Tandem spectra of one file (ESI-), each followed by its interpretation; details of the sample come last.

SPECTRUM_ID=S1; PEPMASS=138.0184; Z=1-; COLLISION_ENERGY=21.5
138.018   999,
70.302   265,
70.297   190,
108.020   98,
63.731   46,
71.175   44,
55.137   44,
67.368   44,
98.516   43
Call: Reads as inorganic or metal-containing ion. A better scan would help confirm this. Estimated probability 0.78. Retention time: 22.0 min.

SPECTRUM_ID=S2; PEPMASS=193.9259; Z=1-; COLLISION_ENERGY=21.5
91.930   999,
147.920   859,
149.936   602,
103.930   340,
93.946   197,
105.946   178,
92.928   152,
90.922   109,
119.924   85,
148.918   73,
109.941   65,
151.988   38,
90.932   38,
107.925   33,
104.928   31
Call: Reads as inorganic or metal-containing ion. Estimated probability 0.80. Retention time: 21.9 min.

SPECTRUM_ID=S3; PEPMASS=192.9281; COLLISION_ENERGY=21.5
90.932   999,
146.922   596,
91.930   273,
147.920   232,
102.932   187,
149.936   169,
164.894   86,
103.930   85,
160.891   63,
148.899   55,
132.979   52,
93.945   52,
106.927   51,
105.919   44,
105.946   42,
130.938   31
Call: Reads as inorganic or metal-containing ion. Estimated probability 0.80. Retention time: 22.0 min.

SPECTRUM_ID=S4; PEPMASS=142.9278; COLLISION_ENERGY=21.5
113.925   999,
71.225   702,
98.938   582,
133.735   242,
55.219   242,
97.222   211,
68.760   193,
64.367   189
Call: Reads as inorganic or metal-containing ion. A better scan would help confirm this. Estimated probability 0.78. Retention time: 21.9 min.

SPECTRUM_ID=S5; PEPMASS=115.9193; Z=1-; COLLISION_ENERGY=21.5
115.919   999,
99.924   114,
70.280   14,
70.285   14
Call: Reads as inorganic or metal-containing ion. A better scan would help confirm this. Estimated probability 0.78. Retention time: 22.1 min.

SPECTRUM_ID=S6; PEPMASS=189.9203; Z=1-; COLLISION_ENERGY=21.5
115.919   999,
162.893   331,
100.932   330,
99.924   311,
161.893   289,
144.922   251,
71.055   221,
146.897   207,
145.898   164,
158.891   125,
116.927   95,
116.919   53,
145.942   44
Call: Reads as inorganic or metal-containing ion. Estimated probability 0.80. Retention time: 22.1 min.

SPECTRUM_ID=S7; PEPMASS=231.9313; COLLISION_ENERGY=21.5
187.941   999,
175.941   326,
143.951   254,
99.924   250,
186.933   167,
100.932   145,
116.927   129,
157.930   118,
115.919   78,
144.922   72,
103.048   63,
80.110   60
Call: Reads as inorganic or metal-containing ion. Estimated probability 0.80. Retention time: 21.9 min.

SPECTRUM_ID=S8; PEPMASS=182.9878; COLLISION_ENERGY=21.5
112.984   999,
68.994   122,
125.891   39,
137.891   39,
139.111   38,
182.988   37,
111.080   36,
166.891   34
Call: Reads as inorganic or metal-containing ion. Estimated probability 0.80. Retention time: 22.1 min.

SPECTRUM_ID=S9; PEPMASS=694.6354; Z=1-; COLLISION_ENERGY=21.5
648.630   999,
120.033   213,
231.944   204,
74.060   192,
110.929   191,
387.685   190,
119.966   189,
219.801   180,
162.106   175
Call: Tentative composition C43H84NO5-. Retention time: 22.1 min.

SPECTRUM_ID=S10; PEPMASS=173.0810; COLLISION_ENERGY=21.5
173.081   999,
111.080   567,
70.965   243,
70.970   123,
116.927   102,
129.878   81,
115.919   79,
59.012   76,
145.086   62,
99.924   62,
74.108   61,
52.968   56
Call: Reads as inorganic or metal-containing ion. A better scan would help confirm this. Estimated probability 0.78. Retention time: 21.8 min.

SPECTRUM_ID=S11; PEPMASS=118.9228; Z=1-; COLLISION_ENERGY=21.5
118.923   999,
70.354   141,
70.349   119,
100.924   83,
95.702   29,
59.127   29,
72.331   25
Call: Reads as inorganic or metal-containing ion. A better scan would help confirm this. Estimated probability 0.78. The spectrum may be mixed. Retention time: 21.9 min.

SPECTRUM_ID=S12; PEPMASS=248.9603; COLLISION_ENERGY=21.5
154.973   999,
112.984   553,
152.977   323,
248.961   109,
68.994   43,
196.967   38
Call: Reads as inorganic or metal-containing ion. Estimated probability 0.80. Retention time: 21.9 min.

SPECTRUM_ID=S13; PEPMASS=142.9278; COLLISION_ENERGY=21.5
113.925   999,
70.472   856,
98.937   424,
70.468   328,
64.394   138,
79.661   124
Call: Reads as inorganic or metal-containing ion. A better scan would help confirm this. Estimated probability 0.78. Retention time: 22.1 min.

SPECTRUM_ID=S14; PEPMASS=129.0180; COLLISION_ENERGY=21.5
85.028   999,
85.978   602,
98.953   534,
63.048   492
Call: Reads as inorganic or metal-containing ion. A better scan would help confirm this. Estimated probability 0.78. The spectrum may be mixed. Retention time: 22.0 min.

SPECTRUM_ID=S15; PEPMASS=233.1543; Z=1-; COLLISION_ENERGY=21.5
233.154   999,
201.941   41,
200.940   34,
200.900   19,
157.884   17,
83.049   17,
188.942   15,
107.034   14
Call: Reads as inorganic or metal-containing ion. A better scan would help confirm this. Estimated probability 0.78. Retention time: 22.0 min.

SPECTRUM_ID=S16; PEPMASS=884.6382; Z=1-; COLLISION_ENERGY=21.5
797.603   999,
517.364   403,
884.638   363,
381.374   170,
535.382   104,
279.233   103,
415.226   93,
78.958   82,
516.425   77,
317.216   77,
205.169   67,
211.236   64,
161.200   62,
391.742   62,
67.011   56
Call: Composition C49H91NO10P-; not identified further. Retention time: 21.9 min.

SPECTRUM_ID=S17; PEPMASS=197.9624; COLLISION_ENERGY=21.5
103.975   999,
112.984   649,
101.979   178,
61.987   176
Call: Reads as inorganic or metal-containing ion. Estimated probability 0.80. Retention time: 22.1 min.

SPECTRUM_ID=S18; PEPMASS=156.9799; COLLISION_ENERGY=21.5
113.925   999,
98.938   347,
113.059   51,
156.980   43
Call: Reads as inorganic or metal-containing ion. Estimated probability 0.80. Retention time: 22.1 min.

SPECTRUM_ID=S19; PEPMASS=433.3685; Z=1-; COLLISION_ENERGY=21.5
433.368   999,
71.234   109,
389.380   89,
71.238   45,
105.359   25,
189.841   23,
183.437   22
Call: Composition C28H49O3-; not identified further. A better scan would help confirm this. Retention time: 21.9 min.

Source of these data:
Species: Solanum lycopersicum
Mass spectrometer: Thermo Q Exactive Plus Orbitrap
Study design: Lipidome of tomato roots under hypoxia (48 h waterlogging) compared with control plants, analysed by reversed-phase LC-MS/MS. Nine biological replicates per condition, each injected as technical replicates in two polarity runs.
This injection: material: roots; extract: isopropanol/chloroform/methanol lipid extraction; strain: Moneymaker; method: C30 reversed phase, negative mode; treatment: control (no waterlogging)
Project: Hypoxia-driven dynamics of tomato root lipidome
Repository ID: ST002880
